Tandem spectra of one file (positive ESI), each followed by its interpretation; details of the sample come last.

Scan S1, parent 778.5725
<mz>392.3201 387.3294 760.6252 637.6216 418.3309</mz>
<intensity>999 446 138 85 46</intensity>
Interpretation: The ion is C45H81NO7P+. A better scan would help confirm this. Confidence 0.98. RT 2949 s.

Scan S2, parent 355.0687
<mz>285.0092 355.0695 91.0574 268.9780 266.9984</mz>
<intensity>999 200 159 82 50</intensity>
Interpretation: Likely siloxane background ion. Confidence 0.95. RT 2951 s.

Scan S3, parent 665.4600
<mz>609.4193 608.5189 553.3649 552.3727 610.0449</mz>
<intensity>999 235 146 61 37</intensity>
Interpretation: Best ion formula, uncertain: C42H64O4P+. The selected precursor is its M+2 isotope peak. Confidence 0.52. RT 2953 s.

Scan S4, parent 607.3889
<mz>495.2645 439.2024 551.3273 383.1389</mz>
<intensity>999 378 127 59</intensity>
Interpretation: Likely formula C38H55O4P ([M+H]+, ion C38H56O4P+). Likely class: Organic phosphoric acids and derivatives. Confidence 0.88. RT 2955 s.
Ranked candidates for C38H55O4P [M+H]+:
- CC(C)(C)c1ccc(OP(=O)(Oc2ccc(C(C)(C)C)cc2C(C)(C)C)Oc2ccc(C(C)(C)C)cc2C(C)(C)C)cc1 (in silico) (0.16)
- (2-tert-butylphenyl) bis(2,4-ditert-butylphenyl) phosphate, CC(C)(C)c1ccc(OP(=O)(Oc2ccccc2C(C)(C)C)Oc2ccc(C(C)(C)C)cc2C(C)(C)C)c(C(C)(C)C)c1 (0.04)
- other (0.80)

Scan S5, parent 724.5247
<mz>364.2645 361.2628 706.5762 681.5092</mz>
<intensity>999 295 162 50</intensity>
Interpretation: Best ion formula, uncertain: C41H75NO7P+. Likely class: Glycerophospholipids. A better scan would help confirm this. Confidence 0.79. RT 2990 s.

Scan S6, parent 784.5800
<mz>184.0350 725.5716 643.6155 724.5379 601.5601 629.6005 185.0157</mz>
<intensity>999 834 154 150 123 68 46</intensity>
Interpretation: Best ion formula, uncertain: C44H83NO8P+. Likely class: Glycerophospholipids. Confidence 0.72. RT 2993 s.

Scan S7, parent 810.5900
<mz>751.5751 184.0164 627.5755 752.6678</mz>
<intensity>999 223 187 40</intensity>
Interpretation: Best ion formula, uncertain: C46H83NO8P+. The selected precursor is its M+2 isotope peak. RT 2997 s.

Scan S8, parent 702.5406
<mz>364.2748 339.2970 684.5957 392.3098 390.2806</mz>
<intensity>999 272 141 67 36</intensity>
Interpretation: Best ion formula, uncertain: C39H77NO7P+. A better scan would help confirm this. Confidence 0.72. RT 2997 s.

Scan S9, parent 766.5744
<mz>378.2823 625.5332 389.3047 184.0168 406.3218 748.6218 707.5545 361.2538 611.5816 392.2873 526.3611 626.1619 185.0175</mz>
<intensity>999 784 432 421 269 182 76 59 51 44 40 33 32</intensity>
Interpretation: Best ion formula, uncertain: C44H81NO7P+. A better scan would help confirm this. RT 3003 s.

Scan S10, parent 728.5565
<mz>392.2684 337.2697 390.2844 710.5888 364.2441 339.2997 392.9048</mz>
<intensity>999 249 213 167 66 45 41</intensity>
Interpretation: Best ion formula, uncertain: C41H79NO7P+. Confidence 0.72. RT 3005 s.

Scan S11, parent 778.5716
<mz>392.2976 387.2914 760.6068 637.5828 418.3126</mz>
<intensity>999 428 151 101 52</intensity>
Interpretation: The ion is C45H81NO7P+. A better scan would help confirm this. RT 3015 s.

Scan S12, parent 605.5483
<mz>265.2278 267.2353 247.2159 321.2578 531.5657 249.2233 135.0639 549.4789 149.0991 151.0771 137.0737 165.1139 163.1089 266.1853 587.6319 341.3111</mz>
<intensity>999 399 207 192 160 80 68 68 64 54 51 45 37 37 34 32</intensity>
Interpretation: Best ion formula, uncertain: C39H73O4+. A better scan would help confirm this. RT 3018 s.

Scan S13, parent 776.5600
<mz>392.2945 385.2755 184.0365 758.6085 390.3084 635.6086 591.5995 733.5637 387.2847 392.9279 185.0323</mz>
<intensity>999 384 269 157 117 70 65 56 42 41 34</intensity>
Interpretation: Best ion formula, uncertain: C45H79NO7P+. A better scan would help confirm this. Confidence 0.62. RT 3024 s.

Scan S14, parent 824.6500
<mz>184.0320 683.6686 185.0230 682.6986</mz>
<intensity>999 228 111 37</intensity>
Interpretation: Best ion formula, uncertain: C48H91NO7P+. A better scan would help confirm this. RT 3029 s.

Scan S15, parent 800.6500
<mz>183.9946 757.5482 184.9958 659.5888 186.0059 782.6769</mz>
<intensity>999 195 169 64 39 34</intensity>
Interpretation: Best ion formula, uncertain: C46H91NO7P+. RT 3052 s.

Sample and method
Organism or sample type: Homo sapiens
Acquired on: LTQ Orbitrap Velos
Preparation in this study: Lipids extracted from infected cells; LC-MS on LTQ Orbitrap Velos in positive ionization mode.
Dose: MOI 5
Treatment: mock infection
Strain: 2B4
Method: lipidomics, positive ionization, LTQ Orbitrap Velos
Material: cells
Time: 48 h post-infection
Data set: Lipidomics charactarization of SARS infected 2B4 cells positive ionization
